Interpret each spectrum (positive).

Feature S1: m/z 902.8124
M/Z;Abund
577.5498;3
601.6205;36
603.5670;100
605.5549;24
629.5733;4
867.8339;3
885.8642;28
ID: Composition C57H108NO6+; not identified further. This scan alone may not settle the call. Retention 28.1 min.

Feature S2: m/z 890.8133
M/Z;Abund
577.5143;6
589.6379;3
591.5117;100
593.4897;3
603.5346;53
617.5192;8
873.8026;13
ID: Ion formula probably C56H108NO6+. This scan alone may not settle the call. Much of the strong signal is not assigned to this ion. Retention 28.2 min.

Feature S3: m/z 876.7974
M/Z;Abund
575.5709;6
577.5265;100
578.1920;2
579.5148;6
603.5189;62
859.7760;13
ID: Composition C55H106NO6+; not identified further. Retention 28.1 min.

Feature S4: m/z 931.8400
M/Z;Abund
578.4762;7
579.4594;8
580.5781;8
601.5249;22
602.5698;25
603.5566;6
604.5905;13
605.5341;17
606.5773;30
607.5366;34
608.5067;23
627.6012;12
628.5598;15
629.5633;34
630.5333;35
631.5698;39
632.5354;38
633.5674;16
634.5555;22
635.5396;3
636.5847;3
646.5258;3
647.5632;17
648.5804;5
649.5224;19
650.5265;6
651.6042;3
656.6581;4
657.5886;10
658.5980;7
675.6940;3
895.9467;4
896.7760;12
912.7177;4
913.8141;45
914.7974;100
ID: Ion formula probably C58H111N2O6+. Another ion of the same compound would help confirm this. Retention 28.3 min.

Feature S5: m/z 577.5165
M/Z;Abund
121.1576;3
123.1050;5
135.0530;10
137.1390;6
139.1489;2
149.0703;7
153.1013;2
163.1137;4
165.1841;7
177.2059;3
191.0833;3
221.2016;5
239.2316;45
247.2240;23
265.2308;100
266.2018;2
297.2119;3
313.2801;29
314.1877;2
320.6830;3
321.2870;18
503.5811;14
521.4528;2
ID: Composition C37H69O4+; not identified further. This scan alone may not settle the call. Retention 28.2 min.

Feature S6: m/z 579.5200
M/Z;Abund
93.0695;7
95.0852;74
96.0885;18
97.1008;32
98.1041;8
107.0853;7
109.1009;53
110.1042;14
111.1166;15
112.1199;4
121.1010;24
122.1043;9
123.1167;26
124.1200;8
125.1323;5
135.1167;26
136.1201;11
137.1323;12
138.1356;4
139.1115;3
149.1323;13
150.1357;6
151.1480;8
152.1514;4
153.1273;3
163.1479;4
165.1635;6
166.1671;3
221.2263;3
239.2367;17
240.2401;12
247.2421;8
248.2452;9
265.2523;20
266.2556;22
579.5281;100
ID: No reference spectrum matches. Formula: undetermined. By mass alone: 165.1635 C12H21+, 163.1479 C12H19+, 151.1480 C11H19+, 149.1323 C11H17+, 137.1323 C10H17+, 135.1167 C10H15+, 125.1323 C9H17+, 123.1167 C9H15+, 121.1010 C9H13+, 111.1166 C8H15+, 109.1009 C8H13+, 107.0853 C8H11+, 97.1008 C7H13+, 95.0852 C7H11+, 93.0695 C7H9+. Retention 28.1 min.

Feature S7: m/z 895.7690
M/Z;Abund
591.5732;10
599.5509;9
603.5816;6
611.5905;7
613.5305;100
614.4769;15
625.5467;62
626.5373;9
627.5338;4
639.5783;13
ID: Composition C56H104NaO6+; not identified further. This scan alone may not settle the call. Retention 28.3 min.

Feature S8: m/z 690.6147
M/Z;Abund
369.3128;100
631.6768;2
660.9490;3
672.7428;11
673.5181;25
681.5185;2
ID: Likely the lipid CE 20:4 (C47H76O2, [M+NH4]+). This scan alone may not settle the call. Confidence 0.75. Retention 28.2 min.
Fragment ions: 369.3128: C26H41O+

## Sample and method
Species: Homo sapiens
MS platform: LTQ Velos ETD
Preparation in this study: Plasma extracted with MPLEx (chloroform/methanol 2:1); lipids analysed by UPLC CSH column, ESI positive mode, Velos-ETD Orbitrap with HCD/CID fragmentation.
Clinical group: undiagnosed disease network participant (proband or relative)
Method: LC-MS/MS lipidomics, positive mode
Material: blood plasma
Data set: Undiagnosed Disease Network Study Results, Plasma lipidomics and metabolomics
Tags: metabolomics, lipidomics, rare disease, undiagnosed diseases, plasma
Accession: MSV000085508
